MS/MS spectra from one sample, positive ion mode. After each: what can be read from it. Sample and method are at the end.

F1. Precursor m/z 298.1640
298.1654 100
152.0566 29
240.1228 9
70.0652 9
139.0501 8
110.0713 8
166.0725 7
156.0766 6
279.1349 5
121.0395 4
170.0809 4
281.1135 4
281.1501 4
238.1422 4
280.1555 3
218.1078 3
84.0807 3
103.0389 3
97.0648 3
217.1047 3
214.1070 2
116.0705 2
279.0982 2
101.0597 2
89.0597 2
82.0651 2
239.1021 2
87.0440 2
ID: Losses from the precursor: C2H4O2 to 238.1422. Fragments with one fitting formula: 170.0809 C8H12NO3+, 166.0725 C6H8N5O+, 116.0705 C5H10NO2+, 110.0713 C5H8N3+, 103.0389 C4H7O3+, 101.0597 C5H9O2+, 97.0648 C6H9O+, 89.0597 C4H9O2+, 87.0440 C4H7O2+, 84.0807 C5H10N+, 82.0651 C5H8N+, 70.0652 C4H8N+. Possible markers: 110.0713 (histidine immonium), 70.0652 (proline immonium). Retention time: 30 s.

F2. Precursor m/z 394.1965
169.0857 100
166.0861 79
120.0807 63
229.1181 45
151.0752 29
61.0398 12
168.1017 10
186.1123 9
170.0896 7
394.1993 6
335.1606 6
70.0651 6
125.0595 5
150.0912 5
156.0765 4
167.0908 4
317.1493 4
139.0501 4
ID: Likely formula C19H27N3O6 ([M+H]+, ion C19H28N3O6+). Confidence 0.83. Retention time: 30 s.
Chance of each structure for C19H27N3O6 [M+H]+: Asp-Ile-Phe, CCC(C)C(NC(=O)C(N)CC(=O)O)C(=O)NC(Cc1ccccc1)C(=O)O (0.06); Asp-Leu-Phe, CC(C)CC(NC(=O)C(N)CC(=O)O)C(=O)NC(Cc1ccccc1)C(=O)O (0.06); Glu-Val-Phe, CC(C)C(NC(=O)C(N)CCC(=O)O)C(=O)NC(Cc1ccccc1)C(=O)O (0.05); Val-Glu-Phe, CC(C)C(N)C(=O)NC(CCC(=O)O)C(=O)NC(Cc1ccccc1)C(=O)O (0.03); something else (0.80)
Fragment ions: 70.0651 C4H8N+; 120.0807 C8H10N+; 125.0595 C7H9O2+; 139.0501 C6H7N2O2+; 150.0912 C9H12NO+; 151.0752 C9H11O2+; 156.0765 C6H10N3O2+; 166.0861 C9H12NO2+; 168.1017 C9H14NO2+; 169.0857 C9H13O3+; 186.1123 C9H16NO3+; 229.1181 C10H17N2O4+ loss of C9H11NO2; 317.1493 C17H21N2O4+ loss of C2H7NO2; 335.1606 C17H23N2O5+ loss of C2H5NO; 394.1993 C19H28N3O6+ (precursor)

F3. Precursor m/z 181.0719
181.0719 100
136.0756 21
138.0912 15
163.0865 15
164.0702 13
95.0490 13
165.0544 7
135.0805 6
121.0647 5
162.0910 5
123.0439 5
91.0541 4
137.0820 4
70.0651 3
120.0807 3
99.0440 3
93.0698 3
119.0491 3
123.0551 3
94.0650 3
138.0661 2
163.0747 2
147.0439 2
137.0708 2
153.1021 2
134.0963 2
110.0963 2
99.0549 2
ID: Ion formula probably C7H9N4O2+. This spectrum alone may not be enough to confirm it. Retention time: 30 s.

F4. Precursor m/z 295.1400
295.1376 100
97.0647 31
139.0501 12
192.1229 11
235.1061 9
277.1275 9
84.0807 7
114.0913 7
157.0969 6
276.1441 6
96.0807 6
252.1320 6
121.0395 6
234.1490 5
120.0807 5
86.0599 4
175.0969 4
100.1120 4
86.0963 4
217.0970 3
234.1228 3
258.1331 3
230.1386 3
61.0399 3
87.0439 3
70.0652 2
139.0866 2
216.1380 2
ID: Tentative formulas, best first: C13H19N4O4+ 0.88. Top candidate: [M+H]+ of C13H18N4O4. Under C13H19N4O4+: assigned ions: 234.1228 C12H16N3O2+, 217.0970 C12H13N2O2+, 157.0969 C7H13N2O2+, 139.0866 C7H11N2O+, 139.0501 C6H7N2O2+, 121.0395 C6H5N2O+, 120.0807 C8H10N+, 114.0913 C6H12NO+, 100.1120 C6H14N+, 97.0647 C6H9O+, 96.0807 C6H10N+, 87.0439 C4H7O2+, 86.0963 C5H12N+, 86.0599 C4H8NO+, 84.0807 C5H10N+, 70.0652 C4H8N+. Retention time: 30 s.

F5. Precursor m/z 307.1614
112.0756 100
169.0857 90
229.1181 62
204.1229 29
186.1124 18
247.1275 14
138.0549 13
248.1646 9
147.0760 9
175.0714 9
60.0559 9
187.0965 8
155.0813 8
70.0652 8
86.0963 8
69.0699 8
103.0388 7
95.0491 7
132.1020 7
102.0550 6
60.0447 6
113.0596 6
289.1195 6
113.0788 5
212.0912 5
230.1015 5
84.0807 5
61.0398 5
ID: Fragments with one fitting formula: 155.0813 C7H11N2O2+, 147.0760 C5H11N2O3+, 138.0549 C7H8NO2+, 132.1020 C6H14NO2+, 113.0596 C6H9O2+, 112.0756 C6H10NO+, 103.0388 C4H7O3+, 102.0550 C4H8NO2+, 95.0491 C6H7O+, 86.0963 C5H12N+, 70.0652 C4H8N+, 69.0699 C5H9+, 60.0447 C2H6NO+. Retention time: 31 s.

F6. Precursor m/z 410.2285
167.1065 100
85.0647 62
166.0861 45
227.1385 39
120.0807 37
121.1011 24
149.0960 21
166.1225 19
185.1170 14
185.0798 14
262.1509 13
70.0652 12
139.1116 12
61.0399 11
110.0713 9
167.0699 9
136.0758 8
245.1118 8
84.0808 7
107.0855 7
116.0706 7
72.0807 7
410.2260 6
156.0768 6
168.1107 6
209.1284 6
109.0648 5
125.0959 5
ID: Tentative formulas, best first: C20H32N3O6+ 0.57. Top candidate: [M+H]+ of C20H31N3O6. Under C20H32N3O6+: main product ions: 227.1385 C11H19N2O3+, 209.1284 C11H17N2O2+, 185.1170 C10H17O3+, 185.0798 C9H13O4+, 167.1065 C10H15O2+, 167.0699 C9H11O3+, 166.1225 C10H16NO+, 166.0861 C9H12NO2+, 156.0768 C6H10N3O2+, 149.0960 C10H13O+, 139.1116 C9H15O+, 136.0758 C8H10NO+, 125.0959 C8H13O+, 121.1011 C9H13+, 120.0807 C8H10N+, 116.0706 C5H10NO2+, 110.0713 C5H8N3+, 109.0648 C7H9O+, 107.0855 C8H11+, 85.0647 C5H9O+, 84.0808 C5H10N+, 72.0807 C4H10N+, 70.0652 C4H8N+. Retention time: 31 s.

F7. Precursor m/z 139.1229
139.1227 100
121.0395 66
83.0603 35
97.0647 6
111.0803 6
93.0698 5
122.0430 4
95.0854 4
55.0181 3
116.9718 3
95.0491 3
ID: Ion formula probably C8H15N2+. Retention time: 32 s.

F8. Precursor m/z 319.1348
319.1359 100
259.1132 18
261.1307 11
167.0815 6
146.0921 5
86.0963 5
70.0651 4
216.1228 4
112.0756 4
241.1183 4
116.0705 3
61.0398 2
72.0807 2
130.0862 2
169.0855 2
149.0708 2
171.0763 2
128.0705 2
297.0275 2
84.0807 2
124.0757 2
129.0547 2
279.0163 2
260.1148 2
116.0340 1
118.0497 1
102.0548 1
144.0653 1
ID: Losses from the precursor: C2H4O2 to 259.1132. Fragments with one fitting formula: 146.0921 C5H12N3O2+, 129.0547 C6H9O3+, 118.0497 C4H8NO3+, 116.0705 C5H10NO2+, 116.0340 C4H6NO3+, 112.0756 C6H10NO+, 102.0548 C4H8NO2+, 86.0963 C5H12N+, 84.0807 C5H10N+, 72.0807 C4H10N+, 70.0651 C4H8N+. Possible markers: 86.0963 (leucine or isoleucine immonium), 70.0651 (proline immonium). Retention time: 32 s.

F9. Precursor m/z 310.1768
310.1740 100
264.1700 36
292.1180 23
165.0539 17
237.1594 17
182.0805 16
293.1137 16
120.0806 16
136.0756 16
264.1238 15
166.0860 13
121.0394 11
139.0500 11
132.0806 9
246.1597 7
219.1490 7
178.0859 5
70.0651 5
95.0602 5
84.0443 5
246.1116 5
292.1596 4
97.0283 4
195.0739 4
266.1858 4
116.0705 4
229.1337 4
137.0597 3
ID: Fragments with one fitting formula: 139.0500 C6H7N2O2+, 137.0597 C8H9O2+, 136.0756 C8H10NO+, 132.0806 C9H10N+, 120.0806 C8H10N+, 116.0705 C5H10NO2+, 97.0283 C5H5O2+, 95.0602 C5H7N2+, 84.0443 C4H6NO+, 70.0651 C4H8N+. Possible markers: 136.0756 (tyrosine immonium), 120.0806 (phenylalanine immonium). Retention time: 32 s.

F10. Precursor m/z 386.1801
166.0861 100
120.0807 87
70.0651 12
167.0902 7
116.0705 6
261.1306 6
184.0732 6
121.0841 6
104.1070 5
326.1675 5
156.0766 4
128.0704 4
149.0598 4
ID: Ion formula probably C18H28NO8+. Confidence 0.59. Retention time: 33 s.
Fragment ions: 70.0651 C4H8N+; 104.1070 C5H14NO+; 116.0705 C5H10NO2+; 120.0807 C8H10N+; 128.0704 C6H10NO2+; 149.0598 C9H9O2+; 166.0861 C9H12NO2+

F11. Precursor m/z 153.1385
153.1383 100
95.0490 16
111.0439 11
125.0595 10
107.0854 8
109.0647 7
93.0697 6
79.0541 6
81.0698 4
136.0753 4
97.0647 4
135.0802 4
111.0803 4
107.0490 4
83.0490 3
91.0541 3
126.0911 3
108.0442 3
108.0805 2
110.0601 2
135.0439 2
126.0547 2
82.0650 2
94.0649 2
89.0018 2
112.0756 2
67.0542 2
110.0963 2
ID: Ion formula probably C9H17N2+. Retention time: 33 s.

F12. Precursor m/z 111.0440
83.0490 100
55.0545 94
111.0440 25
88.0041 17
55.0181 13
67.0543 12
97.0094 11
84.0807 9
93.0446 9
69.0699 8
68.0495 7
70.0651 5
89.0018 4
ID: Likely formula C6H6O2 ([M+H]+, ion C6H7O2+). Confidence 0.90. Retention time: 33 s.
Chance of each structure for C6H6O2 [M+H]+: 2-Furanacetaldehyde, O=CCc1ccco1 (0.39); Hydroquinone, Oc1ccc(O)cc1 (0.05); Resorcinol, Oc1cccc(O)c1 (0.04); 2-(furan-3-yl)acetaldehyde, O=CCc1ccoc1 (0.03); something else (0.49)
Fragment ions: 55.0181 C3H3O+ loss of C3H4O; 55.0545 C4H7+ loss of C2O2; 67.0543 C5H7+ loss of CO2; 83.0490 C5H7O+ loss of CO; 111.0440 C6H7O2+ (precursor)

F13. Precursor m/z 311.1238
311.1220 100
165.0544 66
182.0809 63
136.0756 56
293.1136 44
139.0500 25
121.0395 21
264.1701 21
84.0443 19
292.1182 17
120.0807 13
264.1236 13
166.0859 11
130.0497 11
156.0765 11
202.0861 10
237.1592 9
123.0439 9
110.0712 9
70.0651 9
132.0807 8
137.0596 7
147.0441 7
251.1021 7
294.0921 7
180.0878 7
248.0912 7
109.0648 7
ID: [M+H]+ of C14H18N2O6; best candidate, uncertain: Glutamyltyrosine, NC(CCC(=O)NC(Cc1ccc(O)cc1)C(=O)O)C(=O)O. Class: Carboxylic acids and derivatives. Confidence 0.52. Retention time: 33 s.
Chance of each structure for C14H18N2O6 [M+H]+: Glutamyltyrosine, NC(CCC(=O)NC(Cc1ccc(O)cc1)C(=O)O)C(=O)O (0.52); alpha-Glutamyl-Tyrosine, NC(CCC(=O)O)C(=O)NC(Cc1ccc(O)cc1)C(=O)O (0.03); something else (0.45)
Fragment ions: 70.0651 C4H8N+; 84.0443 C4H6NO+; 109.0648 C7H9O+; 120.0807 C8H10N+ loss of C6H9NO6; 121.0395 C6H5N2O+ loss of C8H14O5; 123.0439 C7H7O2+ loss of C7H12N2O4; 130.0497 C5H8NO3+ loss of C9H11NO3; 132.0807 C9H10N+ loss of C5H9NO6; 136.0756 C8H10NO+ loss of C6H9NO5; 137.0596 C8H9O2+ loss of C6H10N2O4; 139.0500 C6H7N2O2+ loss of C8H12O4; 147.0441 C9H7O2+ loss of C5H12N2O4; 165.0544 C9H9O3+ loss of C5H10N2O3; 166.0859 C9H12NO2+ loss of C5H7NO4; 182.0809 C9H12NO3+ loss of C5H7NO3; 202.0861 C12H12NO2+ loss of C2H7NO4; 248.0912 C13H14NO4+ loss of CH5NO2; 251.1021 C12H15N2O4+ loss of C2H4O2; 293.1136 C14H17N2O5+ loss of H2O; 311.1220 C14H19N2O6+ (precursor)

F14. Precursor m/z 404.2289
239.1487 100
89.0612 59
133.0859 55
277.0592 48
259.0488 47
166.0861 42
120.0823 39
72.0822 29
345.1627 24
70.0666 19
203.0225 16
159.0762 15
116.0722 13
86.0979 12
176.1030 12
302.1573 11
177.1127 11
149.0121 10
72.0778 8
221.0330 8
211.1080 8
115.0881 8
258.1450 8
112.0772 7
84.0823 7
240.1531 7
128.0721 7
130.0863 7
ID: Ion formula probably C20H30N5O4+. Retention time: 34 s.

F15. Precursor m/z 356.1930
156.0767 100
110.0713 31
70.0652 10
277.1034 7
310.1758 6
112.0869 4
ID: Ion formula probably C15H26N5O5+. Confidence 0.57. Retention time: 35 s.
Chance of each structure for C15H25N5O5 [M+H]+: CCC(C)C(NC(=O)C(N)CO)C(=O)NC(Cc1cnc[nH]1)C(=O)O (0.12); something else (0.88)
Fragment ions: 70.0652 C4H8N+; 110.0713 C5H8N3+; 112.0869 C5H10N3+; 156.0767 C6H10N3O2+

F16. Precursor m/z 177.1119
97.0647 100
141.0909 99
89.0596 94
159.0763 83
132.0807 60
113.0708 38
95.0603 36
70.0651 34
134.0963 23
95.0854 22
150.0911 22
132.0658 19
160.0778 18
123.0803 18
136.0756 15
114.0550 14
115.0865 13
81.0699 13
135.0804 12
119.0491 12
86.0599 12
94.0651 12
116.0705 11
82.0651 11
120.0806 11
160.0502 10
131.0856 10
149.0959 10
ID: Possibly a dimer of the ion at 89.0596. Losses from the precursor: 2 H2O to 141.0909, 3 H2O to 123.0803. Fragments with one fitting formula: 134.0963 C9H12N+, 132.0807 C9H10N+, 132.0658 C5H10NO3+, 120.0806 C8H10N+, 116.0705 C5H10NO2+, 115.0865 C5H11N2O+, 95.0603 C5H7N2+, 94.0651 C6H8N+, 89.0596 C4H9O2+, 82.0651 C5H8N+, 70.0651 C4H8N+. Possible markers: 89.0596 (polyethylene glycol unit), 70.0651 (proline immonium). Retention time: 35 s.

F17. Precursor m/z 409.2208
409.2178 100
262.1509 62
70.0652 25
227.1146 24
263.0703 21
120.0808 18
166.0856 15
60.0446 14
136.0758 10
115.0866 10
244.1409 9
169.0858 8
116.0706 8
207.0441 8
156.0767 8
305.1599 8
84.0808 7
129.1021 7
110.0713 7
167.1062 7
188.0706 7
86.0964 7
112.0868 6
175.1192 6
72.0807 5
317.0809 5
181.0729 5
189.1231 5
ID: Fragments with one fitting formula: 156.0767 C6H10N3O2+, 136.0758 C8H10NO+, 129.1021 C6H13N2O+, 120.0808 C8H10N+, 116.0706 C5H10NO2+, 115.0866 C5H11N2O+, 112.0868 C5H10N3+, 110.0713 C5H8N3+, 86.0964 C5H12N+, 84.0808 C5H10N+, 72.0807 C4H10N+, 70.0652 C4H8N+, 60.0446 C2H6NO+. Possible markers: 136.0758 (tyrosine immonium), 120.0808 (phenylalanine immonium), 70.0652 (proline immonium). Retention time: 35 s.

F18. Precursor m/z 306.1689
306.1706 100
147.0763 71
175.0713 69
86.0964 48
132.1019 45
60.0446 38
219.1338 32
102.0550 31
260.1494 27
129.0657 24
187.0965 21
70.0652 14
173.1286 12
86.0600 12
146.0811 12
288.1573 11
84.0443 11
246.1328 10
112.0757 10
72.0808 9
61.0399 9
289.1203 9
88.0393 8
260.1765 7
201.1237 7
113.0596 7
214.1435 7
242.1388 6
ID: Losses from the precursor: H2O to 288.1573. Fragments with one fitting formula: 173.1286 C8H17N2O2+, 146.0811 C6H12NO3+, 132.1019 C6H14NO2+, 129.0657 C5H9N2O2+, 113.0596 C6H9O2+, 112.0757 C6H10NO+, 102.0550 C4H8NO2+, 88.0393 C3H6NO2+, 86.0964 C5H12N+, 86.0600 C4H8NO+, 84.0443 C4H6NO+, 72.0808 C4H10N+, 70.0652 C4H8N+, 60.0446 C2H6NO+. Possible markers: 86.0964 (leucine or isoleucine immonium), 84.0443 (glutamate or glutamine fragment), 70.0652 (proline immonium). Retention time: 35 s.

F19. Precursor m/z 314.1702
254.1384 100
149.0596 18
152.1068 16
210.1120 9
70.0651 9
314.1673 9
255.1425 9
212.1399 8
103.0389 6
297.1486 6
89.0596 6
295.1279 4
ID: Ion formula probably C14H24N3O5+. Confidence 0.60. Retention time: 37 s.
Fragment ions: 70.0651 C4H8N+; 89.0596 C4H9O2+; 103.0389 C4H7O3+; 149.0596 C9H9O2+ loss of C5H15N3O3; 152.1068 C9H14NO+ loss of C5H10N2O4; 210.1120 C11H16NO3+ loss of C3H8N2O2; 212.1399 C10H18N3O2+ loss of C4H6O3; 254.1384 C13H20NO4+ loss of CH4N2O; 314.1673 C14H24N3O5+ (precursor)

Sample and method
Source given for the study: built environment
Instrument: Q Exactive
Study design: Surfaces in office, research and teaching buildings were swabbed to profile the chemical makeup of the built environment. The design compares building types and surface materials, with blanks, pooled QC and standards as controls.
Sample: setting: research building; extract: 50% ethanol; method: C18 positive ESI Q Exactive Plus; material: metal surface swab; surface location: door_handle_lab
Title: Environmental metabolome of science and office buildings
Tags: built environment
